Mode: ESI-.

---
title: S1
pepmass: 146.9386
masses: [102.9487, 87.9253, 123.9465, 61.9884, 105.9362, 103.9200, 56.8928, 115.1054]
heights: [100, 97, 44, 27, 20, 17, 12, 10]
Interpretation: Reads as inorganic or metal-containing ion. Confidence 0.80. Eluted at 11.9 min. Energy setting: 57.

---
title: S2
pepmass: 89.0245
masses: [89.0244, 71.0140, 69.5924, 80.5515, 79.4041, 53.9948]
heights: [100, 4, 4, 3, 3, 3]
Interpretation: Likely formula C3H6O3 ([M-H]-, ion C3H5O3-). Eluted at 11.8 min. Energy setting: 57.

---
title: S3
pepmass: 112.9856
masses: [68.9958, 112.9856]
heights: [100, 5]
ion: ["CF3- (CO2 lost)", "C2F3O2- (precursor)"]
Interpretation: Likely formula C2HF3O2 ([M-H]-, ion C2F3O2-). Class: Carboxylic acids and derivatives. A better scan would help confirm this. Confidence 0.91. Eluted at 11.8 min. Energy setting: 57.
Ranked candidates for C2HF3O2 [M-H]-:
  Trifluoroacetic acid, O=C(O)C(F)(F)F (49%)
  2,2-difluoro-2-hydroxyacetyl fluoride, O=C(F)C(O)(F)F (9%)
  3,3,4-trifluorodioxetane, FC1OOC1(F)F (4%)
  not listed (38%)

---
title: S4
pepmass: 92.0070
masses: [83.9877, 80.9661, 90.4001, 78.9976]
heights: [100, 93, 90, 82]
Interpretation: Tentative composition C2H3O4-. What was isolated is the M+1 isotope of that ion. Eluted at 11.9 min. Energy setting: 57.

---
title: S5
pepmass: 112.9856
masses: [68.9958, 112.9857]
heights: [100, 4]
ion: ["CF3- (CO2 lost)", "C2F3O2- (precursor)"]
Interpretation: [M-H]- of C2HF3O2; best candidate, uncertain: Trifluoroacetic acid, O=C(O)C(F)(F)F. Class: Carboxylic acids and derivatives. A better scan would help confirm this. Confidence 0.55. Eluted at 11.8 min. Energy setting: 57.
Ranked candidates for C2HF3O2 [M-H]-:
  Trifluoroacetic acid, O=C(O)C(F)(F)F (55%)
  2,2-difluoro-2-hydroxyacetyl fluoride, O=C(F)C(O)(F)F (9%)
  difluoromethyl carbonofluoridate, O=C(F)OC(F)F (3%)
  not listed (33%)

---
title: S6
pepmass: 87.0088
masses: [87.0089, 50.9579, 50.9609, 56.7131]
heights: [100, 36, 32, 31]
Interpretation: Tentative composition C3H3O3-. A better scan would help confirm this. Eluted at 11.8 min. Energy setting: 57.

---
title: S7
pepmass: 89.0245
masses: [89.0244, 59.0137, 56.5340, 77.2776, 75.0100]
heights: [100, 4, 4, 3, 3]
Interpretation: Composition C3H5O3-; not identified further. A better scan would help confirm this. Eluted at 11.8 min. Energy setting: 57.

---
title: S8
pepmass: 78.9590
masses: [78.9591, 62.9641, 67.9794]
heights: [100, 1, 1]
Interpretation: Composition O3P-; not identified further. Possibly formed in the source. Eluted at 11.8 min. Energy setting: 57.

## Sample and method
Organism: Homo sapiens
Mass spectrometer: Thermo Q Exactive HF hybrid Orbitrap
Preparation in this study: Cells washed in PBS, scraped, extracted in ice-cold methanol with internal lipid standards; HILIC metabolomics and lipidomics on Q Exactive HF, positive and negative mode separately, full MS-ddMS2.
Run details: material: A549 cells; strain: A549; time: 4 days; treatment: mock infection (DMEM only); genotype: Human
Title: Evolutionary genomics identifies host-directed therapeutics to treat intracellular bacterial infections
